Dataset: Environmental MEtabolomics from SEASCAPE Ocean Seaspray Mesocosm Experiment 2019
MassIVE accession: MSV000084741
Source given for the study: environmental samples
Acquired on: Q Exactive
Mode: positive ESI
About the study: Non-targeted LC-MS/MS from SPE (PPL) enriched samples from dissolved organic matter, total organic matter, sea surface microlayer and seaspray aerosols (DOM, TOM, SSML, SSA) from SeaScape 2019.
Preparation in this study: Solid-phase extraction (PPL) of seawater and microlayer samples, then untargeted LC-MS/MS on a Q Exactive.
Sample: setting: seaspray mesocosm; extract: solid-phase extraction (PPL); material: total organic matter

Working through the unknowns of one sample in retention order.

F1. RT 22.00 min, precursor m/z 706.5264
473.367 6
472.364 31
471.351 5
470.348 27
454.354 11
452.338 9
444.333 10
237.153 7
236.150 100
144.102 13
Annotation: Fragments with one fitting formula: 144.102 C7H14NO2+.

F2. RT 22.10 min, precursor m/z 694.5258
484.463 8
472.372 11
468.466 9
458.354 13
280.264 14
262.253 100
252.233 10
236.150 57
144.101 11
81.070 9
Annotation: A weak lead: HexCer 34:4;O2, C40H71NO8, [M+H]+.
Peak assignments: 280.264 C18H34NO+; 262.253 C18H32N+; 252.233 C16H30NO+; 236.150 C10H22NO5+; 81.070 C6H9+

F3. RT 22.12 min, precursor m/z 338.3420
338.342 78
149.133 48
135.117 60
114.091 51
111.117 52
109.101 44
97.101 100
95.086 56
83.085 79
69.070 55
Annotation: C22H44NO+; most likely C22H43NO as [M+H]+. No structure assigned.
Peak assignments: 338.342 C22H44NO+ (precursor); 149.133 C11H17+; 135.117 C10H15+; 114.091 C6H12NO+; 111.117 C8H15+; 109.101 C8H13+; 97.101 C7H13+; 95.086 C7H11+; 83.085 C6H11+; 69.070 C5H9+

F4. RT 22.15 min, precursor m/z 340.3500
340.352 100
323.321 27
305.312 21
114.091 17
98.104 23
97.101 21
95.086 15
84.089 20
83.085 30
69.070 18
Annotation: Losses from the precursor: H2O + NH3 to 305.312. Fragments with one fitting formula: 114.091 C6H12NO+, 97.101 C7H13+, 95.086 C7H11+, 83.085 C6H11+, 69.070 C5H9+.

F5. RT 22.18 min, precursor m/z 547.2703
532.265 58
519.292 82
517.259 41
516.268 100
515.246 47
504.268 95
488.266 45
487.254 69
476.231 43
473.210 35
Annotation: Losses from the precursor: CH2O to 517.259.

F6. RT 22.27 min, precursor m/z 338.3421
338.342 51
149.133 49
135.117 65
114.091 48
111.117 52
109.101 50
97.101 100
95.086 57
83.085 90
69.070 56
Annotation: C22H44NO+; most likely C22H43NO as [M+H]+. No structure assigned. Class: Fatty Acyls.
Peak assignments: 338.342 C22H44NO+ (precursor); 149.133 C11H17+; 135.117 C10H15+; 114.091 C6H12NO+; 111.117 C8H15+; 109.101 C8H13+; 97.101 C7H13+; 95.086 C7H11+; 83.085 C6H11+; 69.070 C5H9+

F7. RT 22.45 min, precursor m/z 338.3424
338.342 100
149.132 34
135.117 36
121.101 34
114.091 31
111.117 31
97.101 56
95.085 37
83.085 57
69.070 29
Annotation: C22H44NO+; most likely C22H43NO as [M+H]+. No structure assigned.
Peak assignments: 338.342 C22H44NO+ (precursor); 149.132 C11H17+; 135.117 C10H15+; 121.101 C9H13+; 114.091 C6H12NO+; 111.117 C8H15+; 97.101 C7H13+; 95.085 C7H11+; 83.085 C6H11+; 69.070 C5H9+

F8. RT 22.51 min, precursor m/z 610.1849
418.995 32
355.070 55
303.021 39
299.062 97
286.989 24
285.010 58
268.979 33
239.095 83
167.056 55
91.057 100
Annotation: Reads as siloxane background ion.

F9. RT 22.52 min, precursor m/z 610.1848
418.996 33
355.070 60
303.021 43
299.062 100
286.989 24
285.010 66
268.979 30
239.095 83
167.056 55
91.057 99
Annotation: Reads as siloxane background ion.

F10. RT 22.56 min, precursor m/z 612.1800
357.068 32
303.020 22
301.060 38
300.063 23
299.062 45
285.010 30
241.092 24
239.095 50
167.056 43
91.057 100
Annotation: Reads as siloxane background ion. A better scan would help confirm this.

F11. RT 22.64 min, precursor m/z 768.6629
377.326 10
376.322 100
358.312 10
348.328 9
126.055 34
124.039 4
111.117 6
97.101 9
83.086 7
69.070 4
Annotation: Ion formula probably C48H86N3O4+.
Peak assignments: 376.322 C24H42NO2+; 358.312 C24H40NO+; 126.055 C6H8NO2+; 111.117 C8H15+; 97.101 C7H13+; 83.086 C6H11+; 69.070 C5H9+

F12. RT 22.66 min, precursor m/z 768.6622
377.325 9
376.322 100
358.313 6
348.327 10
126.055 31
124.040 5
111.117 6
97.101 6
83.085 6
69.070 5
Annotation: Ion formula probably C48H86N3O4+.
Peak assignments: 376.322 C24H42NO2+; 348.327 C23H42NO+; 126.055 C6H8NO2+; 124.040 C6H6NO2+; 111.117 C8H15+; 97.101 C7H13+; 83.085 C6H11+; 69.070 C5H9+

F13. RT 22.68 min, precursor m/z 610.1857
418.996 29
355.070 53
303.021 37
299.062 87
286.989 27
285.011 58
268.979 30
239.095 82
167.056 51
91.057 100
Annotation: Reads as siloxane background ion.

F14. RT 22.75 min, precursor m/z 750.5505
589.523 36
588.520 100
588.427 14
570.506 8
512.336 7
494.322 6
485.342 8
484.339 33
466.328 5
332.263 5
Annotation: A weak lead: HexCer 35:2;O3, C41H77NO9, [M+Na]+. A better scan would help confirm this.
Peak assignments: 588.520 C34H70NO6+; 484.339 C27H48O7+•

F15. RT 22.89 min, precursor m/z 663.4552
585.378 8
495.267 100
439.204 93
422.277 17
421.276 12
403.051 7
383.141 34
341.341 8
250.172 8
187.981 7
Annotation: [M+H]+ of C42H63O4P, probably Tris(2,4-di-tert-butylphenyl)phosphate, CC(C)(C)c1ccc(OP(=O)(Oc2ccc(C(C)(C)C)cc2C(C)(C)C)Oc2ccc(C(C)(C)C)cc2C(C)(C)C)c(C(C)(C)C)c1. Class: Organic phosphoric acids and derivatives. A better scan would help confirm this.
Structure candidates for C42H63O4P [M+H]+, most likely first: Tris(2,4-di-tert-butylphenyl)phosphate, CC(C)(C)c1ccc(OP(=O)(Oc2ccc(C(C)(C)C)cc2C(C)(C)C)Oc2ccc(C(C)(C)C)cc2C(C)(C)C)c(C(C)(C)C)c1: 0.77; tris(3,5-ditert-butylphenyl) phosphate, CC(C)(C)c1cc(OP(=O)(Oc2cc(C(C)(C)C)cc(C(C)(C)C)c2)Oc2cc(C(C)(C)C)cc(C(C)(C)C)c2)cc(C(C)(C)C)c1: 0.03; none of these: 0.20
Peak assignments: 495.267 C30H40O4P+; 439.204 C26H32O4P+; 383.141 C22H24O4P+

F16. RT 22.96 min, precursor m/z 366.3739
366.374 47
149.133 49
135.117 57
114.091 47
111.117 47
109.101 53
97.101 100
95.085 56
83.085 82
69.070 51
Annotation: A weak lead: FA 24:1 amide, C24H47NO, [M+H]+.
Peak assignments: 366.374 C24H48NO+ (precursor); 149.133 C11H17+; 135.117 C10H15+; 114.091 C6H12NO+; 111.117 C8H15+; 109.101 C8H13+; 97.101 C7H13+; 95.085 C7H11+; 83.085 C6H11+; 69.070 C5H9+

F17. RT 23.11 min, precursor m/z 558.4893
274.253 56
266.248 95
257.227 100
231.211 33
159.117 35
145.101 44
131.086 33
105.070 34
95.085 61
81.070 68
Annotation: A weak lead: Cer 36:5;O2, C36H63NO3, [M+H]+.
Peak assignments: 274.253 C19H32N+; 266.248 C17H32NO+; 257.227 C19H29+; 231.211 C17H27+; 159.117 C12H15+; 145.101 C11H13+; 131.086 C10H11+; 105.070 C8H9+; 95.085 C7H11+; 81.070 C6H9+

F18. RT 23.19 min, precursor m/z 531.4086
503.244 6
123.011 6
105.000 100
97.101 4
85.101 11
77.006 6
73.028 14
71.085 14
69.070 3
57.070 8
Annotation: [M+H]+ of C30H58O5S; probably CCCCCCCCCCCCOC(=O)CCSCCC(=O)OCCCCCCC(O)CCCCC or a near isomer. Class: Carboxylic acids and derivatives.
Structure candidates for C30H58O5S [M+H]+, most likely first: Didodecyl 3,3'-sulphinylbispropionate, CCCCCCCCCCCCOC(=O)CC[S+]([O-])CCC(=O)OCCCCCCCCCCCC: 0.30; CCCCCCCCCCCCOC(=O)CCSCCC(=O)OCCCCCCC(O)CCCCC: 0.05; CCCCCCCCCCCCOC(=O)CCSCC(O)C(=O)OCCCCCCCCCCCC: 0.04; CC(C)CCCCCCCCCOC(=O)CC[S+]([O-])CCC(=O)OCCCCCCCCCC(C)C (in silico): 0.03; CCCCCCCCCCCCOC(=O)CCSCCC(=O)OCCCCCCCCCCCCO (in silico): 0.03; none of these: 0.55
Peak assignments: 123.011 C3H7O3S+; 105.000 C3H5O2S+; 97.101 C7H13+; 85.101 C6H13+; 77.006 C2H5OS+; 73.028 C3H5O2+; 71.085 C5H11+; 57.070 C4H9+

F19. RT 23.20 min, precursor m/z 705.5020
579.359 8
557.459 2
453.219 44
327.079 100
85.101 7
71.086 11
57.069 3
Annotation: Ion formula probably C45H70O4P+. Class: Organic phosphoric acids and derivatives.
Structure candidates for C45H69O4P [M+H]+, most likely first: tris(2-nonylphenyl) phosphate, CCCCCCCCCc1ccccc1OP(=O)(Oc1ccccc1CCCCCCCCC)Oc1ccccc1CCCCCCCCC: 0.09; tris[2-(7-methyloctyl)phenyl] phosphate, CC(C)CCCCCCc1ccccc1OP(=O)(Oc1ccccc1CCCCCCC(C)C)Oc1ccccc1CCCCCCC(C)C: 0.07; tris(4-nonylphenyl) phosphate, CCCCCCCCCc1ccc(OP(=O)(Oc2ccc(CCCCCCCCC)cc2)Oc2ccc(CCCCCCCCC)cc2)cc1: 0.07; CCCCCCC(C)(C)c1ccc(OP(=O)(Oc2ccc(C(C)(C)CCCCCC)cc2)Oc2ccc(C(C)(C)CCCCCC)cc2)cc1 (in silico): 0.04; none of these: 0.73
Peak assignments: 453.219 C27H34O4P+; 327.079 C18H16O4P+; 85.101 C6H13+; 71.086 C5H11+

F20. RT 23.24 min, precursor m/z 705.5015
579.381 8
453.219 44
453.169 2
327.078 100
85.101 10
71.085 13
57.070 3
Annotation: Ion formula probably C45H70O4P+. Class: Organic phosphoric acids and derivatives.
Structure candidates for C45H69O4P [M+H]+, most likely first: tris(2-nonylphenyl) phosphate, CCCCCCCCCc1ccccc1OP(=O)(Oc1ccccc1CCCCCCCCC)Oc1ccccc1CCCCCCCCC: 0.09; tris[2-(7-methyloctyl)phenyl] phosphate, CC(C)CCCCCCc1ccccc1OP(=O)(Oc1ccccc1CCCCCCC(C)C)Oc1ccccc1CCCCCCC(C)C: 0.07; tris(4-nonylphenyl) phosphate, CCCCCCCCCc1ccc(OP(=O)(Oc2ccc(CCCCCCCCC)cc2)Oc2ccc(CCCCCCCCC)cc2)cc1: 0.07; CCCCCCC(C)(C)c1ccc(OP(=O)(Oc2ccc(C(C)(C)CCCCCC)cc2)Oc2ccc(C(C)(C)CCCCCC)cc2)cc1 (in silico): 0.04; none of these: 0.73
Peak assignments: 453.219 C27H34O4P+; 327.078 C18H16O4P+; 85.101 C6H13+; 71.085 C5H11+

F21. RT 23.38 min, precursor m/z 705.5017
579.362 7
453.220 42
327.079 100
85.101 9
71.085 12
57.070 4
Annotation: Ion formula probably C45H70O4P+. Class: Organic phosphoric acids and derivatives.
Structure candidates for C45H69O4P [M+H]+, most likely first: tris(2-nonylphenyl) phosphate, CCCCCCCCCc1ccccc1OP(=O)(Oc1ccccc1CCCCCCCCC)Oc1ccccc1CCCCCCCCC: 0.09; tris[2-(7-methyloctyl)phenyl] phosphate, CC(C)CCCCCCc1ccccc1OP(=O)(Oc1ccccc1CCCCCCC(C)C)Oc1ccccc1CCCCCCC(C)C: 0.07; tris(4-nonylphenyl) phosphate, CCCCCCCCCc1ccc(OP(=O)(Oc2ccc(CCCCCCCCC)cc2)Oc2ccc(CCCCCCCCC)cc2)cc1: 0.07; CCCCCCC(C)(C)c1ccc(OP(=O)(Oc2ccc(C(C)(C)CCCCCC)cc2)Oc2ccc(C(C)(C)CCCCCC)cc2)cc1 (in silico): 0.04; none of these: 0.73
Peak assignments: 579.362 C36H52O4P+; 453.220 C27H34O4P+; 327.079 C18H16O4P+; 85.101 C6H13+; 71.085 C5H11+; 57.070 C4H9+

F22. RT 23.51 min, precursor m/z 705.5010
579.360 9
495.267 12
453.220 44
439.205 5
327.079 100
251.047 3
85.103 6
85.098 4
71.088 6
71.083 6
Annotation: Ion formula probably C45H70O4P+.
Structure candidates for C45H69O4P [M+H]+, most likely first: tris(2-nonylphenyl) phosphate, CCCCCCCCCc1ccccc1OP(=O)(Oc1ccccc1CCCCCCCCC)Oc1ccccc1CCCCCCCCC: 0.09; tris[2-(7-methyloctyl)phenyl] phosphate, CC(C)CCCCCCc1ccccc1OP(=O)(Oc1ccccc1CCCCCCC(C)C)Oc1ccccc1CCCCCCC(C)C: 0.07; tris(4-nonylphenyl) phosphate, CCCCCCCCCc1ccc(OP(=O)(Oc2ccc(CCCCCCCCC)cc2)Oc2ccc(CCCCCCCCC)cc2)cc1: 0.07; CCCCCCC(C)(C)c1ccc(OP(=O)(Oc2ccc(C(C)(C)CCCCCC)cc2)Oc2ccc(C(C)(C)CCCCCC)cc2)cc1 (in silico): 0.04; none of these: 0.73
Peak assignments: 579.360 C36H52O4P+; 495.267 C30H40O4P+; 453.220 C27H34O4P+; 439.205 C26H32O4P+; 327.079 C18H16O4P+

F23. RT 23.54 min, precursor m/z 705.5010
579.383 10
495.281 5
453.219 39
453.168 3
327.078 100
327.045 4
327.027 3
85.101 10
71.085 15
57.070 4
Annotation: Ion formula probably C45H70O4P+.
Structure candidates for C45H69O4P [M+H]+, most likely first: tris(2-nonylphenyl) phosphate, CCCCCCCCCc1ccccc1OP(=O)(Oc1ccccc1CCCCCCCCC)Oc1ccccc1CCCCCCCCC: 0.09; tris[2-(7-methyloctyl)phenyl] phosphate, CC(C)CCCCCCc1ccccc1OP(=O)(Oc1ccccc1CCCCCCC(C)C)Oc1ccccc1CCCCCCC(C)C: 0.07; tris(4-nonylphenyl) phosphate, CCCCCCCCCc1ccc(OP(=O)(Oc2ccc(CCCCCCCCC)cc2)Oc2ccc(CCCCCCCCC)cc2)cc1: 0.07; CCCCCCC(C)(C)c1ccc(OP(=O)(Oc2ccc(C(C)(C)CCCCCC)cc2)Oc2ccc(C(C)(C)CCCCCC)cc2)cc1 (in silico): 0.04; none of these: 0.73
Peak assignments: 453.219 C27H34O4P+; 327.078 C18H16O4P+; 85.101 C6H13+; 71.085 C5H11+

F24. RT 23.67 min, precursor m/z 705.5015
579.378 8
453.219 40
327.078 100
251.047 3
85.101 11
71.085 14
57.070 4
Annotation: Ion formula probably C45H70O4P+. Class: Organic phosphoric acids and derivatives.
Structure candidates for C45H69O4P [M+H]+, most likely first: tris(2-nonylphenyl) phosphate, CCCCCCCCCc1ccccc1OP(=O)(Oc1ccccc1CCCCCCCCC)Oc1ccccc1CCCCCCCCC: 0.09; tris[2-(7-methyloctyl)phenyl] phosphate, CC(C)CCCCCCc1ccccc1OP(=O)(Oc1ccccc1CCCCCCC(C)C)Oc1ccccc1CCCCCCC(C)C: 0.07; tris(4-nonylphenyl) phosphate, CCCCCCCCCc1ccc(OP(=O)(Oc2ccc(CCCCCCCCC)cc2)Oc2ccc(CCCCCCCCC)cc2)cc1: 0.07; CCCCCCC(C)(C)c1ccc(OP(=O)(Oc2ccc(C(C)(C)CCCCCC)cc2)Oc2ccc(C(C)(C)CCCCCC)cc2)cc1 (in silico): 0.04; none of these: 0.73
Peak assignments: 453.219 C27H34O4P+; 327.078 C18H16O4P+; 85.101 C6H13+; 71.085 C5H11+

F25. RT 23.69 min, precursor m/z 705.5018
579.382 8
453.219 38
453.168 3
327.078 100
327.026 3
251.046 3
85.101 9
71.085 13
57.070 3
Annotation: Ion formula probably C45H70O4P+. Class: Organic phosphoric acids and derivatives.
Structure candidates for C45H69O4P [M+H]+, most likely first: tris(2-nonylphenyl) phosphate, CCCCCCCCCc1ccccc1OP(=O)(Oc1ccccc1CCCCCCCCC)Oc1ccccc1CCCCCCCCC: 0.09; tris[2-(7-methyloctyl)phenyl] phosphate, CC(C)CCCCCCc1ccccc1OP(=O)(Oc1ccccc1CCCCCCC(C)C)Oc1ccccc1CCCCCCC(C)C: 0.07; tris(4-nonylphenyl) phosphate, CCCCCCCCCc1ccc(OP(=O)(Oc2ccc(CCCCCCCCC)cc2)Oc2ccc(CCCCCCCCC)cc2)cc1: 0.07; CCCCCCC(C)(C)c1ccc(OP(=O)(Oc2ccc(C(C)(C)CCCCCC)cc2)Oc2ccc(C(C)(C)CCCCCC)cc2)cc1 (in silico): 0.04; none of these: 0.73
Peak assignments: 453.219 C27H34O4P+; 327.078 C18H16O4P+; 85.101 C6H13+; 71.085 C5H11+

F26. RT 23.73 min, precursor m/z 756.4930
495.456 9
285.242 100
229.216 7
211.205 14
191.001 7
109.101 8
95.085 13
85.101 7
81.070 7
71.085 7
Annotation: Probably SQDG 28:0, C37H70O12S, as [M+NH4]+.
Peak assignments: 495.456 C35H59O+; 285.242 C17H33O3+; 229.216 C14H29O2+; 211.205 C14H27O+; 191.001 C6H7O5S+; 109.101 C8H13+; 95.085 C7H11+; 85.101 C6H13+; 81.070 C6H9+; 71.085 C5H11+

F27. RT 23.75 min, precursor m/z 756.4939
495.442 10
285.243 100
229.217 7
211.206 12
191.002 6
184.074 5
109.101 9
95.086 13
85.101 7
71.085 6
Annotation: Probably SQDG 28:0, C37H70O12S, as [M+NH4]+.
Peak assignments: 495.442 C31H59O4+; 285.243 C17H33O3+; 229.217 C14H29O2+; 211.206 C14H27O+; 191.002 C6H7O5S+; 109.101 C8H13+; 95.086 C7H11+; 85.101 C6H13+; 71.085 C5H11+

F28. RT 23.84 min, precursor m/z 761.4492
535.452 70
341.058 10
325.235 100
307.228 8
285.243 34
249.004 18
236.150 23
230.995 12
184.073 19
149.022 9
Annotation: C37H70NaO12S+; most likely C37H70O12S as [M+Na]+. No structure assigned. Class: Glycerolipids. A better scan would help confirm this.
Peak assignments: 535.452 C32H64NaO2S+; 325.235 C17H34NaO4+; 307.228 C19H31O3+; 285.243 C17H33O3+; 184.073 C9H12O4+•

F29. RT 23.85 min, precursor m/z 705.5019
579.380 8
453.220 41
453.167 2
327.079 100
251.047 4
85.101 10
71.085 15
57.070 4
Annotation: Ion formula probably C45H70O4P+. Class: Organic phosphoric acids and derivatives.
Structure candidates for C45H69O4P [M+H]+, most likely first: tris(2-nonylphenyl) phosphate, CCCCCCCCCc1ccccc1OP(=O)(Oc1ccccc1CCCCCCCCC)Oc1ccccc1CCCCCCCCC: 0.09; tris[2-(7-methyloctyl)phenyl] phosphate, CC(C)CCCCCCc1ccccc1OP(=O)(Oc1ccccc1CCCCCCC(C)C)Oc1ccccc1CCCCCCC(C)C: 0.07; tris(4-nonylphenyl) phosphate, CCCCCCCCCc1ccc(OP(=O)(Oc2ccc(CCCCCCCCC)cc2)Oc2ccc(CCCCCCCCC)cc2)cc1: 0.07; CCCCCCC(C)(C)c1ccc(OP(=O)(Oc2ccc(C(C)(C)CCCCCC)cc2)Oc2ccc(C(C)(C)CCCCCC)cc2)cc1 (in silico): 0.04; none of these: 0.73
Peak assignments: 453.220 C27H34O4P+; 327.079 C18H16O4P+; 85.101 C6H13+; 71.085 C5H11+

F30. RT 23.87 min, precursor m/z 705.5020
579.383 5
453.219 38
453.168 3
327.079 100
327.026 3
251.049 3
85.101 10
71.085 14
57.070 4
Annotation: Ion formula probably C45H70O4P+. Class: Organic phosphoric acids and derivatives.
Structure candidates for C45H69O4P [M+H]+, most likely first: tris(2-nonylphenyl) phosphate, CCCCCCCCCc1ccccc1OP(=O)(Oc1ccccc1CCCCCCCCC)Oc1ccccc1CCCCCCCCC: 0.09; tris[2-(7-methyloctyl)phenyl] phosphate, CC(C)CCCCCCc1ccccc1OP(=O)(Oc1ccccc1CCCCCCC(C)C)Oc1ccccc1CCCCCCC(C)C: 0.07; tris(4-nonylphenyl) phosphate, CCCCCCCCCc1ccc(OP(=O)(Oc2ccc(CCCCCCCCC)cc2)Oc2ccc(CCCCCCCCC)cc2)cc1: 0.07; CCCCCCC(C)(C)c1ccc(OP(=O)(Oc2ccc(C(C)(C)CCCCCC)cc2)Oc2ccc(C(C)(C)CCCCCC)cc2)cc1 (in silico): 0.04; none of these: 0.73
Peak assignments: 453.219 C27H34O4P+; 327.079 C18H16O4P+; 85.101 C6H13+; 71.085 C5H11+

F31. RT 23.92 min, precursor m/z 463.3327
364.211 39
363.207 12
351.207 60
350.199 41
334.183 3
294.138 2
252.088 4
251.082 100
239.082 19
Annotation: Tentatively 1,4-bis(octylamino)anthracene-9,10-dione, CCCCCCCCNc1ccc(NCCCCCCCC)c2c1C(=O)c1ccccc1C2=O or a related isomer (C30H42N2O2, [M+H]+). Class: Anthracenes.
Structure candidates for C30H42N2O2 [M+H]+, most likely first: 1,4-bis(octylamino)anthracene-9,10-dione, CCCCCCCCNc1ccc(NCCCCCCCC)c2c1C(=O)c1ccccc1C2=O: 0.26; 1,4-bis(2-ethylhexylamino)anthracene-9,10-dione, CCCCC(CC)CNc1ccc(NCC(CC)CCCC)c2c1C(=O)c1ccccc1C2=O: 0.26; none of these: 0.48
Peak assignments: 363.207 C23H27N2O2+; 351.207 C22H27N2O2+; 350.199 C22H26N2O2+•; 251.082 C15H11N2O2+; 239.082 C14H11N2O2+

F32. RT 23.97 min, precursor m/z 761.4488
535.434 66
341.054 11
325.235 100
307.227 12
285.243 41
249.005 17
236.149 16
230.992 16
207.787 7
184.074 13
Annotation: A weak lead: SQDG 28:0, C37H70O12S, [M+Na]+.
Peak assignments: 535.434 C31H60NaO5+; 341.054 C11H17O10S+; 325.235 C17H34NaO4+; 307.227 C19H31O3+; 285.243 C17H33O3+; 249.005 C6H10NaO7S+; 184.074 C9H12O4+•

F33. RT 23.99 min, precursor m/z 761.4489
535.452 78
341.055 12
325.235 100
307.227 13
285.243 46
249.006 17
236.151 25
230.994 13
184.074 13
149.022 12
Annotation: C37H70NaO12S+; most likely C37H70O12S as [M+Na]+. No structure assigned. Class: Glycerolipids. A better scan would help confirm this.
Peak assignments: 535.452 C32H64NaO2S+; 341.055 C11H17O10S+; 325.235 C17H34NaO4+; 307.227 C19H31O3+; 285.243 C17H33O3+; 249.006 C8H9O7S+; 230.994 C6H8NaO6S+; 149.022 C6H6NaO3+

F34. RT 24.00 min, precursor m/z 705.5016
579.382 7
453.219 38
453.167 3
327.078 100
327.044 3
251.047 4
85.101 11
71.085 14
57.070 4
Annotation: Ion formula probably C45H70O4P+. Class: Organic phosphoric acids and derivatives.
Structure candidates for C45H69O4P [M+H]+, most likely first: tris(2-nonylphenyl) phosphate, CCCCCCCCCc1ccccc1OP(=O)(Oc1ccccc1CCCCCCCCC)Oc1ccccc1CCCCCCCCC: 0.09; tris[2-(7-methyloctyl)phenyl] phosphate, CC(C)CCCCCCc1ccccc1OP(=O)(Oc1ccccc1CCCCCCC(C)C)Oc1ccccc1CCCCCCC(C)C: 0.07; tris(4-nonylphenyl) phosphate, CCCCCCCCCc1ccc(OP(=O)(Oc2ccc(CCCCCCCCC)cc2)Oc2ccc(CCCCCCCCC)cc2)cc1: 0.07; CCCCCCC(C)(C)c1ccc(OP(=O)(Oc2ccc(C(C)(C)CCCCCC)cc2)Oc2ccc(C(C)(C)CCCCCC)cc2)cc1 (in silico): 0.04; none of these: 0.73
Peak assignments: 453.219 C27H34O4P+; 327.078 C18H16O4P+; 251.047 C12H12O4P+; 85.101 C6H13+; 71.085 C5H11+
